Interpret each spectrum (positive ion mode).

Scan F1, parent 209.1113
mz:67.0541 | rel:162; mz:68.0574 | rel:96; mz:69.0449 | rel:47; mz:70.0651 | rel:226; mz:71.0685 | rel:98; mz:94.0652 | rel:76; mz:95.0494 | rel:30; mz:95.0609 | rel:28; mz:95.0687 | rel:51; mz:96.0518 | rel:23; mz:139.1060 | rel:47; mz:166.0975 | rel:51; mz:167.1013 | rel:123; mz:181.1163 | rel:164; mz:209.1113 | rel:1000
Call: The ion is C10H14N3O2+. The selected precursor is its M+1 isotope peak. Estimated probability 0.93.

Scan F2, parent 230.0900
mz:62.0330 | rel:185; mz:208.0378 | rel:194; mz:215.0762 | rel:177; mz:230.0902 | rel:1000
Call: The ion is C10H13N3NaO2+. Another ion of the same compound would help confirm this.

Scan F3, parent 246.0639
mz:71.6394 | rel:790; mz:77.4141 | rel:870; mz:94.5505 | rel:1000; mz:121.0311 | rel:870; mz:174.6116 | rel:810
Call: Tentative composition C10H13KN3O2+. Another ion of the same compound would help confirm this. Much of the strong signal is not assigned to this ion.

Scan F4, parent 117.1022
mz:44.0132 | rel:115 | ion:CH2NO+ loss of C4H11N; mz:46.0651 | rel:177 | ion:C2H8N+ loss of C3H5NO; mz:48.9932 | rel:91; mz:72.0444 | rel:698 | ion:C3H6NO+ loss of C2H7N; mz:74.0964 | rel:1000 | ion:C4H12N+ loss of HNCO; mz:100.0755 | rel:708 | ion:C5H10NO+ loss of NH3; mz:117.1017 | rel:490 | ion:C5H13N2O+ (precursor)
Call: [M+H]+ of C5H12N2O, probably 1,1-diethylurea, CCN(CC)C(N)=O. Class: Organic carbonic acids and derivatives. Estimated probability 0.74.
Ranked candidates for C5H12N2O [M+H]+: 1,1-diethylurea, CCN(CC)C(N)=O (0.74); something else (0.26)

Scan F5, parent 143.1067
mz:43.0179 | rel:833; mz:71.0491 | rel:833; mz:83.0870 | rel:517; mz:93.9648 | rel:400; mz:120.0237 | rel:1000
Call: C8H15O2+; most likely C8H14O2 as [M+H]+. No structure assigned.

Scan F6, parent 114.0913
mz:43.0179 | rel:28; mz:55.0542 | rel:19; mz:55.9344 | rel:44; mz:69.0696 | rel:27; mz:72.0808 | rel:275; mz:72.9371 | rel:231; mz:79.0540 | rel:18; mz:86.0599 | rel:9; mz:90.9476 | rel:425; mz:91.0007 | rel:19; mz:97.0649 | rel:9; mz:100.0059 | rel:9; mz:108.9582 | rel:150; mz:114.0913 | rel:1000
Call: Tentative composition C6H12NO+.

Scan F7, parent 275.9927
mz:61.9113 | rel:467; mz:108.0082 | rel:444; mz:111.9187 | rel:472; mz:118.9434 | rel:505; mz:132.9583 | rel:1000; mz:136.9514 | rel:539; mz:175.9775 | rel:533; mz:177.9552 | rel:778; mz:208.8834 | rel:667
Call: Likely inorganic or metal-containing ion. Estimated probability 0.65.

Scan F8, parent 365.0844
mz:121.0842 | rel:35; mz:185.0422 | rel:1000 | ion:C6H10NaO5+; mz:203.0313 | rel:254 | ion:C9H8NaO4+; mz:365.0840 | rel:846 | ion:C15H18NaO9+ (precursor)
Call: C15H18NaO9+; most likely C15H18O9 as [M+Na]+. No structure assigned. Estimated probability 0.82.
Ranked candidates for C15H18O9 [M+Na]+: Caffeic acid 3-glucoside, O=C(O)C=Cc1ccc(O)c(OC2OC(CO)C(O)C(O)C2O)c1 (0.15); Glucocaffeic acid, O=C(O)C=Cc1ccc(OC2OC(CO)C(O)C(O)C2O)c(O)c1 (0.05); O=C(O)C(=Cc1ccc(O)cc1)OC1OC(CO)C(O)C(O)C1O (0.03); something else (0.77)
